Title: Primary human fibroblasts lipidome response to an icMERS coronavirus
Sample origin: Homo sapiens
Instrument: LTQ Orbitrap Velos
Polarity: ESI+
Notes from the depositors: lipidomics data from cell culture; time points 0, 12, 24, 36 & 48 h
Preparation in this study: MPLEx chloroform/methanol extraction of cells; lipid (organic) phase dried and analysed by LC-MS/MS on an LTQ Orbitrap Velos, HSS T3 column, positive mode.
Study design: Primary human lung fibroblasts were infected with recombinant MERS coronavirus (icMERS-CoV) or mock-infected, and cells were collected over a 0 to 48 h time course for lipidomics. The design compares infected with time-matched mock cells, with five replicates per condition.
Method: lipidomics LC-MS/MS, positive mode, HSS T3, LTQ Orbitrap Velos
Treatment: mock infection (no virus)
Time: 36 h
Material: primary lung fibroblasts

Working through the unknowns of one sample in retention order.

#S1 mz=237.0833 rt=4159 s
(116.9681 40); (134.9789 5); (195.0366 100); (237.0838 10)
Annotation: Probably not a sample metabolite as such: calcium adduct ion, CaC8H21O3S+.

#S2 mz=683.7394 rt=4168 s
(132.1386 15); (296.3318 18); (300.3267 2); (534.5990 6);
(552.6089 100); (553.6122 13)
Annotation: Likely inorganic or metal-containing ion.

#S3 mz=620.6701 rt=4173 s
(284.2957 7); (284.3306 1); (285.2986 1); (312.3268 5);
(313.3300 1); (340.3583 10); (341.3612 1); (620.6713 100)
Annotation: Ion formula probably C42H86NO+.
Candidates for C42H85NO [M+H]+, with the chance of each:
N-icosyldocosanamide, CCCCCCCCCCCCCCCCCCCCCC(=O)NCCCCCCCCCCCCCCCCCCCC: 0.30
N-docosylicosanamide, CCCCCCCCCCCCCCCCCCCCCCNC(=O)CCCCCCCCCCCCCCCCCCC: 0.12
N-tetracosyloctadecanamide, CCCCCCCCCCCCCCCCCCCCCCCCNC(=O)CCCCCCCCCCCCCCCCC: 0.06
not listed: 0.52
Peak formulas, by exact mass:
620.6713 C42H86NO+ precursor
340.3583 C22H46NO+
312.3268 C20H42NO+
284.3306 C19H42N+
284.2957 C18H38NO+

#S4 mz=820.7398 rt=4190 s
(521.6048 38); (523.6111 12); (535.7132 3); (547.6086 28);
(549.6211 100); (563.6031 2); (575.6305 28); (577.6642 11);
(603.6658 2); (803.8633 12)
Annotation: Composition C51H98NO6+; not identified further. This scan alone may not settle the call.
Peak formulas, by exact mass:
577.6642 C41H85+
521.6048 C37H77+

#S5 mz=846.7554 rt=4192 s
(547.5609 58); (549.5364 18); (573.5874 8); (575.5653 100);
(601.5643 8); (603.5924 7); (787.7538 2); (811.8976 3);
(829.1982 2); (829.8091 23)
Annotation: Composition C53H100NO6+; not identified further. This scan alone may not settle the call.

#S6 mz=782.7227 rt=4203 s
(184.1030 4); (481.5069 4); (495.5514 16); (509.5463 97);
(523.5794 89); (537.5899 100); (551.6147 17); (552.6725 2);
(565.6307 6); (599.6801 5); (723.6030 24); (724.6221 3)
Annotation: Composition C48H96NO6+; not identified further. This scan alone may not settle the call.

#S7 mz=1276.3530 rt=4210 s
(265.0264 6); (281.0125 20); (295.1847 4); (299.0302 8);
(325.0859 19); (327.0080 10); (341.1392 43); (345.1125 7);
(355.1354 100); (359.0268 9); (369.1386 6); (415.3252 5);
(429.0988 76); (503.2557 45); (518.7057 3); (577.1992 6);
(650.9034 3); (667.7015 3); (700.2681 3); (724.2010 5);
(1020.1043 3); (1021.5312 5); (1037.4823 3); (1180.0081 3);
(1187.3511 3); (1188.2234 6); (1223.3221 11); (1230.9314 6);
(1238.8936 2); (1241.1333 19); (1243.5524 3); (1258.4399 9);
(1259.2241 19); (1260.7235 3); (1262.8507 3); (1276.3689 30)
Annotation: Likely siloxane background ion. This scan alone may not settle the call.

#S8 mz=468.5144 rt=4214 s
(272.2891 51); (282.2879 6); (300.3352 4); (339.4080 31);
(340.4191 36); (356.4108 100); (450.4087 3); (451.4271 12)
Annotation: Composition C31H66NO+; not identified further. This scan alone may not settle the call. Much of the strong signal is not assigned to this ion.

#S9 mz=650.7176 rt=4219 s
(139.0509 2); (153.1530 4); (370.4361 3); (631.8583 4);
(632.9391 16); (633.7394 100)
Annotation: Likely inorganic or metal-containing ion. This scan alone may not settle the call.

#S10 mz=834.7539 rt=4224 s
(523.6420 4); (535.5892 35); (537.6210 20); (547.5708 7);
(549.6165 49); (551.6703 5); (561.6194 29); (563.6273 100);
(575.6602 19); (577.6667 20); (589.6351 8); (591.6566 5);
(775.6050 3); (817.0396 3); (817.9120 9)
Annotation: Ion formula probably C52H100NO6+.

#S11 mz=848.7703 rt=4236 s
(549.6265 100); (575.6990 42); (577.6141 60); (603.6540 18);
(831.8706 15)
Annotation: Ion formula probably C53H102NO6+.

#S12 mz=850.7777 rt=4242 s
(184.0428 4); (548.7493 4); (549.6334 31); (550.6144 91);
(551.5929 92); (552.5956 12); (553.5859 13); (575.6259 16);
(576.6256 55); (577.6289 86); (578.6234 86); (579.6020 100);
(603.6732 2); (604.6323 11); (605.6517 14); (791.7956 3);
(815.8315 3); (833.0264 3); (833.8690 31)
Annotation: Ion formula probably C53H102NO6+. What was isolated is the M+2 isotope of that ion.

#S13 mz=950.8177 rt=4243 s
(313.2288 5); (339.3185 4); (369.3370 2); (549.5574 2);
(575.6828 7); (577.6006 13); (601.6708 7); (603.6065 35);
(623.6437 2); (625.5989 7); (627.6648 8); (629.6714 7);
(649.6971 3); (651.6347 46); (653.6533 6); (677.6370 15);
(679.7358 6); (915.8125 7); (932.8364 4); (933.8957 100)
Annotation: Ion formula probably C61H108NO6+.

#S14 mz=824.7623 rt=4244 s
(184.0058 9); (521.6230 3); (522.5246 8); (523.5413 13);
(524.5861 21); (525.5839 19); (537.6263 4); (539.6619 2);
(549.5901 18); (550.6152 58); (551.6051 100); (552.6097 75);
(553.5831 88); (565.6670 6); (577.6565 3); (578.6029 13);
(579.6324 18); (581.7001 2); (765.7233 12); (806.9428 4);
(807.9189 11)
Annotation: Ion formula probably C51H100NO6+. What was isolated is the M+2 isotope of that ion.

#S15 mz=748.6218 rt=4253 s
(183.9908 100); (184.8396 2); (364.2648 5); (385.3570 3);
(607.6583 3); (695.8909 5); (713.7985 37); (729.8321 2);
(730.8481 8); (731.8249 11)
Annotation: Ion formula probably C42H87NO7P+. This scan alone may not settle the call.
